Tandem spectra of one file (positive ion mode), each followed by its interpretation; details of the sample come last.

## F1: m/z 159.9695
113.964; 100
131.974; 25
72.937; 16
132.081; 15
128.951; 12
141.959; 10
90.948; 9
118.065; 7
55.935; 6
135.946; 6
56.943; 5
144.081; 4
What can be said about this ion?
Likely inorganic or metal-containing ion. Estimated probability 0.80. tR 60 s.

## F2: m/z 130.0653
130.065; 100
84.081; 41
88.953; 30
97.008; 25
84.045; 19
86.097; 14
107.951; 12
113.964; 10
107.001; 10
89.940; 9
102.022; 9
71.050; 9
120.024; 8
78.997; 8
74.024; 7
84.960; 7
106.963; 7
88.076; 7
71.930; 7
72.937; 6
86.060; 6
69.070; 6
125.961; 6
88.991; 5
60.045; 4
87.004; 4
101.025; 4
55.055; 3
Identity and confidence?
Tentative composition C9H8N+. This spectrum alone may not be enough to confirm it. Much of the strong signal is not assigned to this ion. tR 62 s.

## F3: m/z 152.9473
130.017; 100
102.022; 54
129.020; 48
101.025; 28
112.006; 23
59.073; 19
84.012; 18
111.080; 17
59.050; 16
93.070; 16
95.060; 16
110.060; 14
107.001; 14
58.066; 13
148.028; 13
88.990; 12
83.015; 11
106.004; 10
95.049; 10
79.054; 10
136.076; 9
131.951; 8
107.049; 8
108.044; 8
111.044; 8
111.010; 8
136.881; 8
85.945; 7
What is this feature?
Formula: undetermined. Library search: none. tR 63 s.

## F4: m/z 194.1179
194.118; 100 [C11H16NO2+ precursor]
135.044; 59 [C8H7O2+ loss of C3H9N]
58.066; 12 [C3H8N+]
89.060; 10
136.048; 6
107.049; 5 [C7H7O+ loss of C4H9NO]
59.050; 5 [C3H7O+]
131.951; 4
172.978; 4
149.962; 4
170.974; 3
149.060; 3 [C9H9O2+ loss of C2H7N]
170.914; 3
137.060; 3 [C8H9O2+ loss of C3H7N]
126.972; 2
73.029; 2 [C3H5O2+]
What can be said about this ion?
Tentative composition C11H16NO2+. Estimated probability 0.66. tR 67 s.
Candidates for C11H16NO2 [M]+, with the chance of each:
(3-carboxyphenyl)methyl-trimethylazanium, C[N+](C)(C)Cc1cccc(C(=O)O)c1 (37%)
(4-carboxyphenyl)methyl-trimethylazanium, C[N+](C)(C)Cc1ccc(C(=O)O)cc1 (5%)
not listed (58%)

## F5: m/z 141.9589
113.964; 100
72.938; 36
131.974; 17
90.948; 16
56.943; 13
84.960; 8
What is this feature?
Likely inorganic or metal-containing ion. Estimated probability 0.80. tR 69 s.

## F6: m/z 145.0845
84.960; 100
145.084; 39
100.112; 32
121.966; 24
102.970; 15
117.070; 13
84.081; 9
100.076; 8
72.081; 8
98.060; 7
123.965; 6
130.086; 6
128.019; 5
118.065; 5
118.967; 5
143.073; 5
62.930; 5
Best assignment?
Tentative composition C10H10N+. What was isolated is the M+1 isotope of that ion. tR 69 s.

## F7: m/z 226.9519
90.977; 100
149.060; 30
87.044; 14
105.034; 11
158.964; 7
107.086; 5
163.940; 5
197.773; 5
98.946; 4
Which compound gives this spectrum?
Likely salt cluster ion: C3HO4F3Na3+. Estimated probability 0.97. tR 70 s.

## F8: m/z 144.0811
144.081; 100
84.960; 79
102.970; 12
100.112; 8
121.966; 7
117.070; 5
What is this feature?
Tentative composition C10H10N+. Possibly formed in the source. tR 74 s.

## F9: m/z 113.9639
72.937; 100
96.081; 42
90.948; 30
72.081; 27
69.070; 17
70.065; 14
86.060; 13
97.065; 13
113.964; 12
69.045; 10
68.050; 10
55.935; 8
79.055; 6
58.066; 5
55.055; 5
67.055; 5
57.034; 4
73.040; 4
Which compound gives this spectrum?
Likely iron adduct ion: FeC2H4NO+. A better scan would help confirm this. Estimated probability 0.95. tR 74 s.

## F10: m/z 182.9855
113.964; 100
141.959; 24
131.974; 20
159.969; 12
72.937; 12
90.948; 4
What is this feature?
Likely inorganic or metal-containing ion. Estimated probability 0.80. tR 75 s.

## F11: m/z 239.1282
105.034; 100 [C7H5O+]
163.076; 60 [C10H11O2+ loss of C3H8O2]
149.060; 59 [C9H9O2+ loss of C4H10O2]
59.050; 26 [C3H7O+]
101.060; 22 [C5H9O2+]
89.060; 8 [C4H9O2+]
181.050; 8 [C9H9O4+ loss of C4H10]
150.063; 7
109.065; 6 [C7H9O+]
216.951; 5
60.081; 5
135.044; 5 [C8H7O2+]
106.037; 4
84.960; 4
222.113; 4
What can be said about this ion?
C13H19O4+; most likely C13H18O4 as [M+H]+. No structure assigned. Estimated probability 0.71. tR 82 s.

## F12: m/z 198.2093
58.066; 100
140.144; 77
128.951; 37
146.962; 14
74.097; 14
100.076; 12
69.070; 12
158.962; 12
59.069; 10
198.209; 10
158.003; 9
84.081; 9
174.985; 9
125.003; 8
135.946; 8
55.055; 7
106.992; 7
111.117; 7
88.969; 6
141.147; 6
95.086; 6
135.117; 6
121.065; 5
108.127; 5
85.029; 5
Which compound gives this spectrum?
Fragments with one fitting formula: 140.144 C9H18N+. Formula: undetermined. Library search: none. tR 82 s.

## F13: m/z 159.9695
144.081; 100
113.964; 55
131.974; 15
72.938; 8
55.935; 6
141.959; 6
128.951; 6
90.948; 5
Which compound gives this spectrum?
Likely inorganic or metal-containing ion. Estimated probability 0.80. tR 85 s.

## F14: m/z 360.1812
163.076; 100 [C10H11O2+]
105.034; 38 [C7H5O+]
164.079; 11
Which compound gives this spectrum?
[M+NH4]+ of C20H22O5; best candidate, uncertain: Di(propylene glycol) dibenzoate, CC(COCC(C)OC(=O)c1ccccc1)OC(=O)c1ccccc1. Class: Benzene and substituted derivatives. Estimated probability 0.63. tR 87 s.
Candidates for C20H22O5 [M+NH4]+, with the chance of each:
Di(propylene glycol) dibenzoate, CC(COCC(C)OC(=O)c1ccccc1)OC(=O)c1ccccc1 (63%)
2-(2-benzoyloxypropoxy)propyl benzoate, CC(COC(=O)c1ccccc1)OCC(C)OC(=O)c1ccccc1 (14%)
2-(1-benzoyloxypropan-2-yloxy)propyl benzoate, CC(COC(=O)c1ccccc1)OC(C)COC(=O)c1ccccc1 (6%)
3-(3-benzoyloxypropoxy)propyl benzoate, O=C(OCCCOCCCOC(=O)c1ccccc1)c1ccccc1 (4%)
not listed (13%)

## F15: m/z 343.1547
163.076; 100 [C10H11O2+]
105.034; 69 [C7H5O+]
164.079; 12
What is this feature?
[M+H]+ of C20H22O5; best candidate, uncertain: Di(propylene glycol) dibenzoate, CC(COCC(C)OC(=O)c1ccccc1)OC(=O)c1ccccc1. Class: Benzene and substituted derivatives. Estimated probability 0.61. tR 87 s.
Candidates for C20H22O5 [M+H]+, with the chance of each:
Di(propylene glycol) dibenzoate, CC(COCC(C)OC(=O)c1ccccc1)OC(=O)c1ccccc1 (61%)
2-(2-benzoyloxypropoxy)propyl benzoate, CC(COC(=O)c1ccccc1)OCC(C)OC(=O)c1ccccc1 (11%)
3-(3-benzoyloxypropoxy)propyl benzoate, O=C(OCCCOCCCOC(=O)c1ccccc1)c1ccccc1 (10%)
2-(1-benzoyloxypropan-2-yloxy)propyl benzoate, CC(COC(=O)c1ccccc1)OC(C)COC(=O)c1ccccc1 (9%)
not listed (9%)

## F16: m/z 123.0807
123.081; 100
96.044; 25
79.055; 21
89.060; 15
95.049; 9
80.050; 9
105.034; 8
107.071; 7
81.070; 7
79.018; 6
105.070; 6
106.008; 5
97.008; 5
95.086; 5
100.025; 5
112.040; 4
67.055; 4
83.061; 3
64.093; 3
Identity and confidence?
C8H11O+; most likely C8H10O as [M+H]+. No structure assigned. tR 91 s.

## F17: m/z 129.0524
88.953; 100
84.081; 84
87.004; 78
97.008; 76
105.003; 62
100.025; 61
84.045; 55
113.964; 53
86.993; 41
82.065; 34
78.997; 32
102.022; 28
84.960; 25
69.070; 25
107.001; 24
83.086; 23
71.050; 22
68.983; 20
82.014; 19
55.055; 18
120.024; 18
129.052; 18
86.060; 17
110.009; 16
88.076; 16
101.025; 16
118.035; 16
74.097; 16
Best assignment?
Neutral losses: C3H6 to 87.004. Fragments with one fitting formula: 84.045 C4H6NO+. Formula: undetermined. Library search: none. tR 95 s.

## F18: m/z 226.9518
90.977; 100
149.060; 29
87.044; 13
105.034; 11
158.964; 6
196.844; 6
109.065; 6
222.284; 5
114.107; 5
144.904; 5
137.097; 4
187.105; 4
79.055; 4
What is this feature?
Likely salt cluster ion: C3HO4F3Na3+. Estimated probability 0.97. tR 98 s.

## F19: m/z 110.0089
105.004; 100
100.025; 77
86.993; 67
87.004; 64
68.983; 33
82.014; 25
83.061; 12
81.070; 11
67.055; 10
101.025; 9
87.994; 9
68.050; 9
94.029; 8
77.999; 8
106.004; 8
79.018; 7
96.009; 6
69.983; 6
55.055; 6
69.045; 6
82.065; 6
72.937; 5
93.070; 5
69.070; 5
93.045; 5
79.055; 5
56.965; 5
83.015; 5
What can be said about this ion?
Likely magnesium adduct ion: MgC3H4NO2+. Estimated probability 0.88. tR 99 s.

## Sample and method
Species: Mus musculus
MS platform: Q Exactive
Study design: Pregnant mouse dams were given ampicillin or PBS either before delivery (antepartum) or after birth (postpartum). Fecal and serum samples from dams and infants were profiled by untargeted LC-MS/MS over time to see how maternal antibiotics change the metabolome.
Method: C18 positive mode DDA Q Exactive
Material: feces
Dataset: Maternal Infant Mouse Antibiotics
Repository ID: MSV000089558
